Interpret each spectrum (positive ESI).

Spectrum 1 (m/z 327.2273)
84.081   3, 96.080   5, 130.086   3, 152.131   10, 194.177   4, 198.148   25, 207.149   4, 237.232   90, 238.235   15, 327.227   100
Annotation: Candidate ion formulas, none certain: C17H31N2O4+ (score 0.89, explains 90%). Under C17H31N2O4+: peaks explained: 237.232 C15H29N2+, 207.149 C12H19N2O+, 198.148 C11H20NO2+, 96.080 C6H10N+. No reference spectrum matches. RT 468 s.

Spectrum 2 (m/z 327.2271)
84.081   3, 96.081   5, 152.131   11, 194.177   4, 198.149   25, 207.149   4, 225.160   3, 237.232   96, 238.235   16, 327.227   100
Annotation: Candidate ion formulas, none certain: C17H31N2O4+ (score 0.87, explains 91%). Under C17H31N2O4+: fragment formulas: 237.232 C15H29N2+, 207.149 C12H19N2O+, 198.149 C11H20NO2+, 96.081 C6H10N+. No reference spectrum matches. RT 466 s.

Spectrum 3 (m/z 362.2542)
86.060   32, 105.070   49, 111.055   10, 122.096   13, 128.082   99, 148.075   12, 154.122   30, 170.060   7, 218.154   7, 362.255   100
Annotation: Candidate ion formulas, none certain: C19H32N5O2+ (score 0.64, explains 92%). Top candidate: [M+H]+ of C19H31N5O2. Under C19H32N5O2+: peaks explained: 218.154 C14H20NO+, 170.060 C11H8NO+, 154.122 C9H16NO+, 148.075 C9H10NO+, 128.082 C5H10N3O+, 122.096 C8H12N+, 111.055 C5H7N2O+, 105.070 C8H9+, 86.060 C4H8NO+. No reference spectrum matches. RT 430 s.

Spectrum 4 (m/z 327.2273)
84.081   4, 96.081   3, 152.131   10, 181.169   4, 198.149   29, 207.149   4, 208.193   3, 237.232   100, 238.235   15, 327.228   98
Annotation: Candidate ion formulas, none certain: C17H31N2O4+ (score 0.85, explains 83%). Under C17H31N2O4+: main product ions: 237.232 C15H29N2+, 207.149 C12H19N2O+, 198.149 C11H20NO2+. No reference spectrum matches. RT 454 s.

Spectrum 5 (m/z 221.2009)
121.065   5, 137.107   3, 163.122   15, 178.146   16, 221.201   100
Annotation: Ion C14H25N2+, likely [M+H]+ of C14H24N2; structure open. RT 422 s.
Chance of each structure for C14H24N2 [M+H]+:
  27% 2,3-dimethyl-1-N,4-N-di(propan-2-yl)benzene-1,4-diamine, Cc1c(NC(C)C)ccc(NC(C)C)c1C
  14% 2,5-dimethyl-1-N,4-N-di(propan-2-yl)benzene-1,4-diamine, Cc1cc(NC(C)C)c(C)cc1NC(C)C
  4% C=CN1NC(C(C)C)C=C1C=C(C)C(C)C
  55% something else
Assigned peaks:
  221.201 C14H25N2+ precursor
  178.146 C11H18N2+•
  163.122 C10H15N2+
  137.107 C8H13N2+

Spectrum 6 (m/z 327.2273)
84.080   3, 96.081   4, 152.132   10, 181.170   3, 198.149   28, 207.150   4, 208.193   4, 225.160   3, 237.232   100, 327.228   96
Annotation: Candidate ion formulas, none certain: C17H31N2O4+ (score 0.88, explains 91%). Under C17H31N2O4+: main product ions: 237.232 C15H29N2+, 207.150 C12H19N2O+, 198.149 C11H20NO2+. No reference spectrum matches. RT 453 s.

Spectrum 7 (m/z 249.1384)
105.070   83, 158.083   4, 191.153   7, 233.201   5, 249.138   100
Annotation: Best ion formula, uncertain: C17H17N2+. RT 440 s.
Assigned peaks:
  249.138 C17H17N2+ precursor
  105.070 C8H9+

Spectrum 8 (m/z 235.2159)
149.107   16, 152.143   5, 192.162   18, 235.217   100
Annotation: Ion C15H27N2+, likely [M+H]+ of C15H26N2; structure open. RT 436 s.
Assigned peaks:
  235.217 C15H27N2+ precursor
  192.162 C12H20N2+•
  152.143 C10H18N+
  149.107 C9H13N2+

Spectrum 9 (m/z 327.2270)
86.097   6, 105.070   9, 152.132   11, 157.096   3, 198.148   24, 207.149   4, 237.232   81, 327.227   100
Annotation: Candidate ion formulas, none certain: C17H31N2O4+ (score 0.90, explains 81%). Under C17H31N2O4+: fragments: 237.232 C15H29N2+, 207.149 C12H19N2O+, 198.148 C11H20NO2+, 105.070 C8H9+, 86.097 C5H12N+. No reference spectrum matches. RT 439 s.

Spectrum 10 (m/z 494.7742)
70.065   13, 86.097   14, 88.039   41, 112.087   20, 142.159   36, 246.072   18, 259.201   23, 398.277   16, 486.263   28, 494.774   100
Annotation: Low-mass fragments fit 142.159 C9H20N+, 112.087 C5H10N3+, 88.039 C3H6NO2+, 86.097 C5H12N+, 70.065 C4H8N+. Often a marker: 86.097 (leucine or isoleucine immonium), 70.065 (proline immonium); isomers are possible. Formula: undetermined. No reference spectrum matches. RT 471 s.

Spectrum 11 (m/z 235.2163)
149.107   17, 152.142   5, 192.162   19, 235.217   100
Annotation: Ion C15H27N2+, likely [M+H]+ of C15H26N2; structure open. RT 435 s.
Assigned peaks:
  235.217 C15H27N2+ precursor
  192.162 C12H20N2+•
  149.107 C9H13N2+

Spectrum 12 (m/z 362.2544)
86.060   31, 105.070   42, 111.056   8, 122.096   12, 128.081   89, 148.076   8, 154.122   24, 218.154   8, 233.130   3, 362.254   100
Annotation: Candidate ion formulas, none certain: C19H32N5O2+ (score 0.67, explains 89%). Top candidate: [M+H]+ of C19H31N5O2. Under C19H32N5O2+: fragment formulas: 218.154 C14H20NO+, 154.122 C9H16NO+, 128.081 C5H10N3O+, 122.096 C8H12N+, 111.056 C5H7N2O+, 105.070 C8H9+, 86.060 C4H8NO+. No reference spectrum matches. RT 432 s.

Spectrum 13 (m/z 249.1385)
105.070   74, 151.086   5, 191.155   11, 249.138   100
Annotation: Best ion formula, uncertain: C17H17N2+. RT 435 s.
Assigned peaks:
  249.138 C17H17N2+ precursor
  105.070 C8H9+

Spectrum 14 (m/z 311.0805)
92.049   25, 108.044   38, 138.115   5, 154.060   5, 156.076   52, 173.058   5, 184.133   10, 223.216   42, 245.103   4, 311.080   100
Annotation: Likely Sulfadimethoxine, COc1cc(NS(=O)(=O)c2ccc(N)cc2)nc(OC)n1 (C12H14N4O4S, [M+H]+). Likely class: Benzene and substituted derivatives. RT 424 s.
Chance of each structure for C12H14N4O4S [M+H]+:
  71% Sulfadimethoxine, COc1cc(NS(=O)(=O)c2ccc(N)cc2)nc(OC)n1
  22% sulphamoprine, COc1cc(OC)nc(NS(=O)(=O)c2ccc(N)cc2)n1
  7% something else
Assigned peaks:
  311.080 C12H15N4O4S+ precursor
  245.103 C12H13N4O2+
  156.076 C6H10N3O2+ from *Nc1cc(OC)nc(OC)n1
  154.060 C6H8N3O2+ from *Nc1cc(OC)nc(OC)n1
  108.044 C6H6NO+
  92.049 C6H6N+ from *c1ccc(N)cc1

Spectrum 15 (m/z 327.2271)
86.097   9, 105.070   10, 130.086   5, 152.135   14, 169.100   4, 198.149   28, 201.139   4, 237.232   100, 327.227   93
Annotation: Candidate ion formulas, none certain: C17H31N2O4+ (score 0.87, explains 76%). Under C17H31N2O4+: main product ions: 237.232 C15H29N2+, 198.149 C11H20NO2+, 130.086 C6H12NO2+, 105.070 C8H9+, 86.097 C5H12N+. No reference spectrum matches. RT 437 s.

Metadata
Species: Pseudoalteromonas
Mass spectrometer: impact II
Medium: agar
Strain: DL2-2.2
Extract: Wet
Dataset: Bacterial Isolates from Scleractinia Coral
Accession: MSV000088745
